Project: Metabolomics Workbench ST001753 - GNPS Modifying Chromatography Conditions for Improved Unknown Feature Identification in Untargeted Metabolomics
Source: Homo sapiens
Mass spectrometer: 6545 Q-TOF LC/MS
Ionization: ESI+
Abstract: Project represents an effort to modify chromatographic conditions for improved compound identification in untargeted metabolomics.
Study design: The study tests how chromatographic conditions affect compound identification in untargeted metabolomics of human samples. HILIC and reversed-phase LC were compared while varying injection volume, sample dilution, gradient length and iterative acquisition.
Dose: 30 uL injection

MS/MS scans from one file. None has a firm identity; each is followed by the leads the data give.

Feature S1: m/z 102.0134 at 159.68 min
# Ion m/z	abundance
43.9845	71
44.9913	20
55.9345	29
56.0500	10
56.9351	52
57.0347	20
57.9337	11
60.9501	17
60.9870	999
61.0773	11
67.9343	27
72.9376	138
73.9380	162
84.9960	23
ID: Likely inorganic or metal-containing ion.

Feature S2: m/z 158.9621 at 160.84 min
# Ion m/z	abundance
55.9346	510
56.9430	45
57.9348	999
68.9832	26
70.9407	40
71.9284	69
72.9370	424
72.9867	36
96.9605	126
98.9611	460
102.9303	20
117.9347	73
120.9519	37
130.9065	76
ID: Likely inorganic or metal-containing ion.

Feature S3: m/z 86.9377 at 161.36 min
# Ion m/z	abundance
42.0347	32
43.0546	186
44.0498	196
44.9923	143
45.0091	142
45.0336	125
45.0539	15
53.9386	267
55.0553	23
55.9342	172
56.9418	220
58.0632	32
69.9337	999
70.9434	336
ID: Not annotated.

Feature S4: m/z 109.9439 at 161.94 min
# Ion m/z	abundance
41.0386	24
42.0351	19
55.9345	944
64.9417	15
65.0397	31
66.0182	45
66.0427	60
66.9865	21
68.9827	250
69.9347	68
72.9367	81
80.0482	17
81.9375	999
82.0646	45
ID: Likely inorganic or metal-containing ion.

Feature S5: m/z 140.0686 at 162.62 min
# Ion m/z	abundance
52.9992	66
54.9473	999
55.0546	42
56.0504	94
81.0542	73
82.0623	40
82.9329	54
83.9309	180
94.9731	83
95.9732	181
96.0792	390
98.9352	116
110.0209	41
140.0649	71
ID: Ion formula probably C5H11NNaO2+. This spectrum alone may not be enough to confirm it. Some main peaks are unassigned, so the spectrum may be mixed.

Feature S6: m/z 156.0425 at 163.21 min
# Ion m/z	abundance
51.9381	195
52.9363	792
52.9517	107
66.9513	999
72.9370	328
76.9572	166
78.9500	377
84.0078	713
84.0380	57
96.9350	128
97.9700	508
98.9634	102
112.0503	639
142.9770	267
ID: Unknown.

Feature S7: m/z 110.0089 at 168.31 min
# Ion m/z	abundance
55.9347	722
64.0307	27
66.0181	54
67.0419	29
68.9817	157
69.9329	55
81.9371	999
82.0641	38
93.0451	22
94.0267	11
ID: Likely inorganic or metal-containing ion.

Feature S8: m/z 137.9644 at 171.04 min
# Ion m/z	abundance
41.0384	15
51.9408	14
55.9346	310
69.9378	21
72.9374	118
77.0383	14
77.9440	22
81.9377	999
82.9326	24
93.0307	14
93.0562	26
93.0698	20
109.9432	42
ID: Likely inorganic or metal-containing ion.

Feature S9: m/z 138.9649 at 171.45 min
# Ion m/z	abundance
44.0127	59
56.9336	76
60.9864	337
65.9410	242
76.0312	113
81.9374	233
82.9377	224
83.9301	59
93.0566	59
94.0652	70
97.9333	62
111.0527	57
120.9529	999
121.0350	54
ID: Likely inorganic or metal-containing ion.

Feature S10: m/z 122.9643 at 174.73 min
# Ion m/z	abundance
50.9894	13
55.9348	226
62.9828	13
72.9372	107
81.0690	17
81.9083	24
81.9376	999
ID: Likely inorganic or metal-containing ion.
